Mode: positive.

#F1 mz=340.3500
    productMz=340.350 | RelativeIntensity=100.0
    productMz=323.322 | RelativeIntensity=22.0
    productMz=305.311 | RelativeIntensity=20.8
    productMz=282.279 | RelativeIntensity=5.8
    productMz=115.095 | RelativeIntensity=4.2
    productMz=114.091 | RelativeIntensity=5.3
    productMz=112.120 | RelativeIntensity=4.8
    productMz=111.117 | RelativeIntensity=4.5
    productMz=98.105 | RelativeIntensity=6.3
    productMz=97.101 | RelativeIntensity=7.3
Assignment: By mass alone: 111.117 C8H15+, 97.101 C7H13+. It comes off at 37.6 min.

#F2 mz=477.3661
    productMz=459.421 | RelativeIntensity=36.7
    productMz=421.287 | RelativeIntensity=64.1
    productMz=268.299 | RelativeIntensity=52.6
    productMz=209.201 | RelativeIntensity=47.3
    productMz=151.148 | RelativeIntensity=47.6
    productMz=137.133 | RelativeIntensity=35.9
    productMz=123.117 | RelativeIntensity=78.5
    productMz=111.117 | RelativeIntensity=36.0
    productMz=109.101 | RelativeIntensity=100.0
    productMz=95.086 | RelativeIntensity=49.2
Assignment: By mass alone: 137.133 C10H17+, 123.117 C9H15+, 111.117 C8H15+, 109.101 C8H13+, 95.086 C7H11+. It comes off at 37.9 min.

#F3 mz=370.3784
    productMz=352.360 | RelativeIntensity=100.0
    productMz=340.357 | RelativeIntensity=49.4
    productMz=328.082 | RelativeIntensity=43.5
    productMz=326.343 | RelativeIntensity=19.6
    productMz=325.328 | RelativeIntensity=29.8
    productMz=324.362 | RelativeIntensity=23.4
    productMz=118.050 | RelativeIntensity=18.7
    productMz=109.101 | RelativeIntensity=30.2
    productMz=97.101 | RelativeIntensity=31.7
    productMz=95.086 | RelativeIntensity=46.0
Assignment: Ion formula probably C22H48N3O+. A better scan would help confirm this. It comes off at 38.6 min.

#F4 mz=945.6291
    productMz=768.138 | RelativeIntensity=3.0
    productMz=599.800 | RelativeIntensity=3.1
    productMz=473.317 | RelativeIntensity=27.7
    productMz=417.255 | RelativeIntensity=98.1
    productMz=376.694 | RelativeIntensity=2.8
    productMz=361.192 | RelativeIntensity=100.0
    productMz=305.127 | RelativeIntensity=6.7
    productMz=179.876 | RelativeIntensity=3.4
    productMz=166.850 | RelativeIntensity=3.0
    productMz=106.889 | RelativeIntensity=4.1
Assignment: Ion formula probably C58H91O6P2+. Class: Benzene and substituted derivatives. Confidence 0.65. It comes off at 37.0 min.
Annotated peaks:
- 305.127: C10H27O6P2+
Candidates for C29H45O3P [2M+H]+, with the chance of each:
- 29% bis(2,4-ditert-butylphenyl) methyl phosphite, COP(Oc1ccc(C(C)(C)C)cc1C(C)(C)C)Oc1ccc(C(C)(C)C)cc1C(C)(C)C
- 11% CC(C)(C)c1ccc(OP(C)(=O)Oc2ccc(C(C)(C)C)cc2C(C)(C)C)c(C(C)(C)C)c1
- 60% other

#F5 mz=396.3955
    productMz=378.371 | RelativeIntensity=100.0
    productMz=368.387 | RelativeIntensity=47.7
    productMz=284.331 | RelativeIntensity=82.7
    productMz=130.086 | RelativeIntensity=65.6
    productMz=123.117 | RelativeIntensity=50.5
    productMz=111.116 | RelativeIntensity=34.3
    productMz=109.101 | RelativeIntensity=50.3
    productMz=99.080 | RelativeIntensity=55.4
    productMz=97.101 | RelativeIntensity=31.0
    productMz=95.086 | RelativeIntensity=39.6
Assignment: By mass alone: 123.117 C9H15+, 111.116 C8H15+, 109.101 C8H13+, 97.101 C7H13+, 95.086 C7H11+. It comes off at 37.6 min.

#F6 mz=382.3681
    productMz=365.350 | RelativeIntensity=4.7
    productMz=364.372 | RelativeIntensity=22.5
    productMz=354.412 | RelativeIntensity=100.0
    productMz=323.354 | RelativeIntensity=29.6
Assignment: Ion formula probably C24H48NO2+. Much of the strong signal is not assigned to this ion. It comes off at 37.1 min.

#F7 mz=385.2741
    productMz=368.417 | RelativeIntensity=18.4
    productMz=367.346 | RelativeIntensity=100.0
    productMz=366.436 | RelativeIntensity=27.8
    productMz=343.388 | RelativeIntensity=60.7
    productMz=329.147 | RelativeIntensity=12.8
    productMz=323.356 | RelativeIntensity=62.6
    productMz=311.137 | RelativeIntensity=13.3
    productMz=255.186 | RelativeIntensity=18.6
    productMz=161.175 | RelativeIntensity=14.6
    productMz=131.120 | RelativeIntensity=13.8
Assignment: Ion formula probably C25H37O3+. A better scan would help confirm this. It comes off at 36.0 min.

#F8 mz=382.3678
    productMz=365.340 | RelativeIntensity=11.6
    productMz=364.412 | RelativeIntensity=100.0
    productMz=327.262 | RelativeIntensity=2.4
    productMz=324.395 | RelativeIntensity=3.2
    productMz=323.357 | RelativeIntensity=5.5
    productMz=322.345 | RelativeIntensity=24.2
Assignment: Ion formula probably C24H48NO2+. Much of the strong signal is not assigned to this ion. It comes off at 35.9 min.

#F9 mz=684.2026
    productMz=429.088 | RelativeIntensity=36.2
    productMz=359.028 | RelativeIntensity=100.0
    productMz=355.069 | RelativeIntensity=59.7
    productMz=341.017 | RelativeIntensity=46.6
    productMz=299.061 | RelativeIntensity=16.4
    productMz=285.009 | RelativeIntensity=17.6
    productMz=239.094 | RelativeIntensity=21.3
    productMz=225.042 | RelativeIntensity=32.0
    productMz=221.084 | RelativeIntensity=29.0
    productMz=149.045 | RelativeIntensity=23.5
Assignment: Likely siloxane background ion. Confidence 0.95. It comes off at 36.2 min.

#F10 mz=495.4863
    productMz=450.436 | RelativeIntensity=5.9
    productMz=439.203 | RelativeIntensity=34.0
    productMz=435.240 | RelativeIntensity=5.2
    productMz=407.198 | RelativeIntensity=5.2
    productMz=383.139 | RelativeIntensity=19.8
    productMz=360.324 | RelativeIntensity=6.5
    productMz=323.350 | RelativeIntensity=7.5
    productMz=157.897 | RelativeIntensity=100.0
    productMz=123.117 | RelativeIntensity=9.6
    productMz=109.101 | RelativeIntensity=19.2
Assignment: The ion is C31H63N2O2+. A better scan would help confirm this. It comes off at 37.9 min.

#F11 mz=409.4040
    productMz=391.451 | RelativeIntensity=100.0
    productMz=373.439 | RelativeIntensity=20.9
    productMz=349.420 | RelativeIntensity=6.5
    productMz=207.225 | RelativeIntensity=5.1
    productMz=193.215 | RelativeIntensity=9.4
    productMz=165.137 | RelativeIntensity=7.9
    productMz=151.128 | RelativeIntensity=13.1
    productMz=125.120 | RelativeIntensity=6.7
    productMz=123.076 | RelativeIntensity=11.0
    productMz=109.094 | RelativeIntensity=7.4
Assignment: The ion is C27H53O2+. A better scan would help confirm this. Much of the strong signal is not assigned to this ion. It comes off at 36.6 min.

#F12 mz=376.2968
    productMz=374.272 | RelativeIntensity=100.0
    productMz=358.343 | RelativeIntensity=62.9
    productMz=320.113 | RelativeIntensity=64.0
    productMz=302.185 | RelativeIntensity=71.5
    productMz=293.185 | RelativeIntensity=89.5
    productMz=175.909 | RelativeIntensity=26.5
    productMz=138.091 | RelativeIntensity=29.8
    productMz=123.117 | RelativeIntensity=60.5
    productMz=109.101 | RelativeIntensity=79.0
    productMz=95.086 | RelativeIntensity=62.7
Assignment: By mass alone: 123.117 C9H15+, 109.101 C8H13+, 95.086 C7H11+. It comes off at 38.0 min.

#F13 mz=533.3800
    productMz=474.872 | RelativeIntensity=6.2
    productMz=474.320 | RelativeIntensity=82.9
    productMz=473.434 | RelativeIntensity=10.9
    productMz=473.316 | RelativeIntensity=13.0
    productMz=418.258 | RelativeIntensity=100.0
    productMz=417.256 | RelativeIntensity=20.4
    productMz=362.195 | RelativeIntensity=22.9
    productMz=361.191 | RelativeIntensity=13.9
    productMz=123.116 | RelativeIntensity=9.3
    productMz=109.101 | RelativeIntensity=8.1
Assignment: By mass alone: 109.101 C8H13+. Tentative formulas, best first: C27H53N2O8+ (69% of fragment height). It comes off at 36.9 min.

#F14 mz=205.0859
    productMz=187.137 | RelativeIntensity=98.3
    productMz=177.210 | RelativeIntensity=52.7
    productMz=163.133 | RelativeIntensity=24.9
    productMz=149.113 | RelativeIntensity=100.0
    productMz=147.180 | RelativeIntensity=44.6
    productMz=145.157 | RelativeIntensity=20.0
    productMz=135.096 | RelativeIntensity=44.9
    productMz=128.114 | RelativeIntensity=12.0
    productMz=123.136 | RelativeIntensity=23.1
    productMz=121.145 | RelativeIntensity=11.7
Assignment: The ion is C12H13O3+. A better scan would help confirm this. Much of the strong signal is not assigned to this ion. It comes off at 37.5 min.

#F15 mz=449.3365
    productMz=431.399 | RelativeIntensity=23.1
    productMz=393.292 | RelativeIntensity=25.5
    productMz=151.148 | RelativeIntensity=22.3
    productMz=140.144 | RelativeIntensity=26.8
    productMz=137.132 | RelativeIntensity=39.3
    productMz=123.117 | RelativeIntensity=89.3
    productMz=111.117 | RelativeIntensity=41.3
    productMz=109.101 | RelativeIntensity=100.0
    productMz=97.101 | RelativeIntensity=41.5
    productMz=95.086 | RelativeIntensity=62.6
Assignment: By mass alone: 140.144 C9H18N+, 137.132 C10H17+, 123.117 C9H15+, 111.117 C8H15+, 109.101 C8H13+, 97.101 C7H13+, 95.086 C7H11+. Tentative formulas, best first: C26H45N2O4+ (95% of fragment height). It comes off at 38.7 min.

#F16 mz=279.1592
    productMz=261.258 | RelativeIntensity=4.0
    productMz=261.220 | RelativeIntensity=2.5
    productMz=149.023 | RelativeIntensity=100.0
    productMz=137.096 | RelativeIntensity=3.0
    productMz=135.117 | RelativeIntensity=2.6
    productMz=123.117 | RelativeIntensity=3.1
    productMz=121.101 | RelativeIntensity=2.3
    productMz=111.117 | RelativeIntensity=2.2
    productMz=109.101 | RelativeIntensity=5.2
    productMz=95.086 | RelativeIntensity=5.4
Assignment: Likely formula C16H22O4 ([M+H]+, ion C16H23O4+). Class: Benzene and substituted derivatives. Confidence 0.96. It comes off at 37.6 min.
Annotated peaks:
- 95.086: C7H11+ loss of C9H12O4
- 109.101: C8H13+ loss of C8H10O4
- 149.023: C8H5O3+ loss of C8H18O
Candidates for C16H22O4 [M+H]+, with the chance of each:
- 30% Dibutyl phthalate, CCCCOC(=O)c1ccccc1C(=O)OCCCC
- 7% Diisobutyl phthalate, CC(C)COC(=O)c1ccccc1C(=O)OCC(C)C
- 5% MEHP, CCCCC(CC)COC(=O)c1ccccc1C(=O)O
- 58% other

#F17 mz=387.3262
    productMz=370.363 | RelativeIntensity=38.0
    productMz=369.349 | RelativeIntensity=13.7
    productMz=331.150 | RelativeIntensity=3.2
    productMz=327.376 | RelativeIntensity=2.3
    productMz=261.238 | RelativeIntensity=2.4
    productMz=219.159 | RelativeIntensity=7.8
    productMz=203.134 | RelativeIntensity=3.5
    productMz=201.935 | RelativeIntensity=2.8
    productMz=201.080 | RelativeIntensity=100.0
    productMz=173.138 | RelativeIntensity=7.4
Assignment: Ion formula probably C24H44NaO2+. This ion alone may not settle the call. It comes off at 37.2 min.

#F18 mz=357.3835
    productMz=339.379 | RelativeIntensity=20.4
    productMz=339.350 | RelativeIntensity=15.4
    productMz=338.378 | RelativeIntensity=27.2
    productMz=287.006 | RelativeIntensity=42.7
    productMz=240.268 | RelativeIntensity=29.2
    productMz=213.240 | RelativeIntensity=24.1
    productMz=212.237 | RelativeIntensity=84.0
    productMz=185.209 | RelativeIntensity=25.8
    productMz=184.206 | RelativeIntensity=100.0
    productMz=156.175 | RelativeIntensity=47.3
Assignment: By mass alone: 156.175 C10H22N+. Tentative formulas, best first: C22H49N2O+ (58% of fragment height). It comes off at 38.9 min.

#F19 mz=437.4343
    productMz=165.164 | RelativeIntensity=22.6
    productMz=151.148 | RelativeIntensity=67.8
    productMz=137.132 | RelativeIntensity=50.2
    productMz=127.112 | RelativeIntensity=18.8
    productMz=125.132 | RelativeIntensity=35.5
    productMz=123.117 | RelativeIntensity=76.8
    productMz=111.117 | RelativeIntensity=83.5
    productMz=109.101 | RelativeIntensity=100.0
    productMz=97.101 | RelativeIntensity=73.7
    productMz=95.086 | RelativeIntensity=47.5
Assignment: Likely formula C29H56O2 ([M+H]+, ion C29H57O2+). Confidence 0.86. It comes off at 38.7 min.
Annotated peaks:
- 95.086: C7H11+
- 97.101: C7H13+
- 109.101: C8H13+
- 111.117: C8H15+
- 123.117: C9H15+
- 125.132: C9H17+
- 127.112: C8H15O+
- 137.132: C10H17+
- 151.148: C11H19+
- 165.164: C12H21+

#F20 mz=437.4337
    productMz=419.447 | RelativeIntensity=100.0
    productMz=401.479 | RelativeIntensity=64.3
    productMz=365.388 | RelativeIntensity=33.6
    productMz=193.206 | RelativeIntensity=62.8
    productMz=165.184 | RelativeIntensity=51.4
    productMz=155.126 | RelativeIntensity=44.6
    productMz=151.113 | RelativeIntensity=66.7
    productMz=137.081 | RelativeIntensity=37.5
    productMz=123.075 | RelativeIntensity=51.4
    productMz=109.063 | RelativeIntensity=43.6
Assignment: The ion is C29H57O2+. A better scan would help confirm this. Much of the strong signal is not assigned to this ion. It comes off at 37.7 min.

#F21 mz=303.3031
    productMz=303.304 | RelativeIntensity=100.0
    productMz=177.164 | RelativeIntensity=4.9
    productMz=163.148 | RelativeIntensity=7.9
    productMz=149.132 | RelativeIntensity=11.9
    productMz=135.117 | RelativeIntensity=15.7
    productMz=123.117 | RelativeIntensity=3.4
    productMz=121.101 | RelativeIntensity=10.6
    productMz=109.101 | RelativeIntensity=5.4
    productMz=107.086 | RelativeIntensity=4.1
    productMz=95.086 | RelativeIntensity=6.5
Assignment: Ion formula probably C22H39+. Confidence 0.80. It comes off at 37.8 min.
Annotated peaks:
- 95.086: C7H11+
- 107.086: C8H11+ loss of C14H28
- 109.101: C8H13+ loss of C14H26
- 121.101: C9H13+ loss of C13H26
- 123.117: C9H15+ loss of C13H24
- 135.117: C10H15+ loss of C12H24
- 149.132: C11H17+ loss of C11H22
- 163.148: C12H19+ loss of C10H20
- 177.164: C13H21+ loss of C9H18
- 303.304: precursor

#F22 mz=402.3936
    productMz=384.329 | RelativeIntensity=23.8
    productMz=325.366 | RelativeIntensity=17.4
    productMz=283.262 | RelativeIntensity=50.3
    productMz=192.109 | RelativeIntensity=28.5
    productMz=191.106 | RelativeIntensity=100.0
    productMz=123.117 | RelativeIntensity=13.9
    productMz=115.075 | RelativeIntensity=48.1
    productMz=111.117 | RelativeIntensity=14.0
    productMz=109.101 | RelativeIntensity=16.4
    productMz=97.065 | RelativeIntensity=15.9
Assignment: By mass alone: 123.117 C9H15+, 111.117 C8H15+, 109.101 C8H13+. Tentative formulas, best first: C24H52NO3+ (58% of fragment height). It comes off at 38.3 min.

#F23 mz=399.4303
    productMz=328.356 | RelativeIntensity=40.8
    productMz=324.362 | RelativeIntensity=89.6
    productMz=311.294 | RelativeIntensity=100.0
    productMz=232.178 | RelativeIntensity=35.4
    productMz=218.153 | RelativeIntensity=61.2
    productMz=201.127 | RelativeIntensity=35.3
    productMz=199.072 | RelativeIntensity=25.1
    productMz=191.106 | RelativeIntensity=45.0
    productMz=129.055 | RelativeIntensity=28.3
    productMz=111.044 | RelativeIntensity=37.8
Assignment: No confident match or formula. It comes off at 39.0 min.

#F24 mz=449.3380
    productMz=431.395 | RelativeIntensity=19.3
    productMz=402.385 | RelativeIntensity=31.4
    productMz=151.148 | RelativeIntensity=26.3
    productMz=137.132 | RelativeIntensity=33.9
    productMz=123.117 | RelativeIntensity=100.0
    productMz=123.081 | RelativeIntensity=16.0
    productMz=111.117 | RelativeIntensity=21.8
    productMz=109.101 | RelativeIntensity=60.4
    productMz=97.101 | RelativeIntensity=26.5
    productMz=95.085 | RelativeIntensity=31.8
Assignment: By mass alone: 137.132 C10H17+, 123.117 C9H15+, 111.117 C8H15+, 109.101 C8H13+, 97.101 C7H13+, 95.085 C7H11+. Tentative formulas, best first: C26H45N2O4+ (74% of fragment height). It comes off at 36.3 min.

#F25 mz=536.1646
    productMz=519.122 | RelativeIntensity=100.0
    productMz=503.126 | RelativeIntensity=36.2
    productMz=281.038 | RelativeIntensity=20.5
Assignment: Likely siloxane background ion. A better scan would help confirm this. Confidence 0.93. It comes off at 38.2 min.

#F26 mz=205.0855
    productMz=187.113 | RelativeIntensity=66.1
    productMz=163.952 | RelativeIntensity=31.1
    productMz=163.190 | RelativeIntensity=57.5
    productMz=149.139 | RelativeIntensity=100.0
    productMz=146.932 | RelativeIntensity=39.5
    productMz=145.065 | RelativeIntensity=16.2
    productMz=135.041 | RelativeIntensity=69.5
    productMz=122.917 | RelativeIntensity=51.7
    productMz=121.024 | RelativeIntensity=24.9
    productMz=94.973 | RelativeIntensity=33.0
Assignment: The ion is C12H13O3+. A better scan would help confirm this. Much of the strong signal is not assigned to this ion. It comes off at 38.8 min.

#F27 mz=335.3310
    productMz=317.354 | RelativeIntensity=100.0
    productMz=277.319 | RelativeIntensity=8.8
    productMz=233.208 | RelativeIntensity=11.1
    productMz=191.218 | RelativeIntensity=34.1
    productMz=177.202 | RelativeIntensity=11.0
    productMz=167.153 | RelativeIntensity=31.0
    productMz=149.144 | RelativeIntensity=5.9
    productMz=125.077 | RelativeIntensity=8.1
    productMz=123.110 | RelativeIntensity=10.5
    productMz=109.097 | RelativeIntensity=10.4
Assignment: The ion is C23H43O+. A better scan would help confirm this. Much of the strong signal is not assigned to this ion. It comes off at 36.2 min.

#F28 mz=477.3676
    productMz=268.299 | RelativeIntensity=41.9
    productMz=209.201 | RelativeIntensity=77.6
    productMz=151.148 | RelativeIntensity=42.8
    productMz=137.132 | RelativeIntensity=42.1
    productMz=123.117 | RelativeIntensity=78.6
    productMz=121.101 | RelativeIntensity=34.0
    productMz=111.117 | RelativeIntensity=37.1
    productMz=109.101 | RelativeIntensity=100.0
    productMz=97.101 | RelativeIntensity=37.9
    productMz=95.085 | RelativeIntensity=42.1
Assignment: By mass alone: 123.117 C9H15+, 111.117 C8H15+, 109.101 C8H13+, 97.101 C7H13+, 95.085 C7H11+. Tentative formulas, best first: C28H49N2O4+ (92% of fragment height). It comes off at 38.9 min.

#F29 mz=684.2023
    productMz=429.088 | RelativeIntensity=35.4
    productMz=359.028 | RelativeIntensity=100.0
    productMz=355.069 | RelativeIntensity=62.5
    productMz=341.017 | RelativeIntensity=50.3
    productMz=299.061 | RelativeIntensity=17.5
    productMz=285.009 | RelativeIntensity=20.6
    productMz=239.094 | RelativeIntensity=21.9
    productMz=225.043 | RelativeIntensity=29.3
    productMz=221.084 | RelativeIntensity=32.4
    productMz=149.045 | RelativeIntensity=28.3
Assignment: Likely siloxane background ion. Confidence 0.95. It comes off at 38.9 min.

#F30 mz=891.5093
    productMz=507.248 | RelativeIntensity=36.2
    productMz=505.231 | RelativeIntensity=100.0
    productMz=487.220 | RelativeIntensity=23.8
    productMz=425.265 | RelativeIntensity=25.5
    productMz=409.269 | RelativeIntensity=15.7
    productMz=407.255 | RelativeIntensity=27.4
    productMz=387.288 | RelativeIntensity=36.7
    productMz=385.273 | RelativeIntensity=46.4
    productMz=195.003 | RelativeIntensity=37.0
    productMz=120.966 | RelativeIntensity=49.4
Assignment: Likely formula C50H77O10P ([M+Na]+, ion C50H77NaO10P+). Class: Glycerophospholipids. Confidence 0.79. It comes off at 38.5 min.
Annotated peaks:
- 195.003: C3H9NaO6P+

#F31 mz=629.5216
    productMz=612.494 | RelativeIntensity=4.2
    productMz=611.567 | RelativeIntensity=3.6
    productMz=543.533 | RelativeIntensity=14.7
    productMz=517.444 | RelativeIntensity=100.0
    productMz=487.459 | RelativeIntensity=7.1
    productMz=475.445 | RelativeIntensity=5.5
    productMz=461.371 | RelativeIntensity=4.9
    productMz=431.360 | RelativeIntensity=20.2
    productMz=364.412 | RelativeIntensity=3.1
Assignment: Tentative formulas, best first: C34H69N4O6+ (78% of fragment height); C39H69N2O4+ (78% of fragment height). It comes off at 35.9 min.

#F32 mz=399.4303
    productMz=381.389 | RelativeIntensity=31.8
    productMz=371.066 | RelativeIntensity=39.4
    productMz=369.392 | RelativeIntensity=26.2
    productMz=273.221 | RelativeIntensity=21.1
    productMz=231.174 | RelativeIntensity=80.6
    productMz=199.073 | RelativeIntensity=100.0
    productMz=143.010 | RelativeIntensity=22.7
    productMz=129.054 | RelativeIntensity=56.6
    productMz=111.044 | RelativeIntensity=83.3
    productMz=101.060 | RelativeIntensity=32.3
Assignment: Not annotated. It comes off at 39.1 min.

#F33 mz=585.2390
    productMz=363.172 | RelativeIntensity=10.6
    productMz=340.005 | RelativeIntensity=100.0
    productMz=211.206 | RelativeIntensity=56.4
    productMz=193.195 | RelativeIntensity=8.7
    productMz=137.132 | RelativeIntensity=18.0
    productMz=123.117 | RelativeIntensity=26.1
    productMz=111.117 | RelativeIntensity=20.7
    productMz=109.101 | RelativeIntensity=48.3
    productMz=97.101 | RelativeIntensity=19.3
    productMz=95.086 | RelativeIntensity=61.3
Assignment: By mass alone: 137.132 C10H17+, 123.117 C9H15+, 111.117 C8H15+, 109.101 C8H13+, 97.101 C7H13+, 95.086 C7H11+. It comes off at 39.1 min.

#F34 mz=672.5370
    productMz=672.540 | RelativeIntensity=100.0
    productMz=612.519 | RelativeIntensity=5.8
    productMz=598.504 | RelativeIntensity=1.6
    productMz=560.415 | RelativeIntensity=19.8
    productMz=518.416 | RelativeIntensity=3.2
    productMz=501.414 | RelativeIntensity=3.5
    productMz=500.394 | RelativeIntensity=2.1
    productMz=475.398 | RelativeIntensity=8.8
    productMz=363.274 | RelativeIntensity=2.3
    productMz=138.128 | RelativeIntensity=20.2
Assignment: Likely inorganic or metal-containing ion. A better scan would help confirm this. Confidence 0.68. It comes off at 37.8 min.

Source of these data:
Source: Homo sapiens
Acquired on: LTQ Orbitrap Velos
Study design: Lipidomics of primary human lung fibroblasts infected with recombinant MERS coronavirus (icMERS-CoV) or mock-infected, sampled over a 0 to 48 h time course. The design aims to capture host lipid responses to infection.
Sample: method: lipidomics LC-MS/MS, HSST3 column, positive mode; time: 12 h; treatment: icMERS-CoV infection; material: primary lung fibroblasts
Project: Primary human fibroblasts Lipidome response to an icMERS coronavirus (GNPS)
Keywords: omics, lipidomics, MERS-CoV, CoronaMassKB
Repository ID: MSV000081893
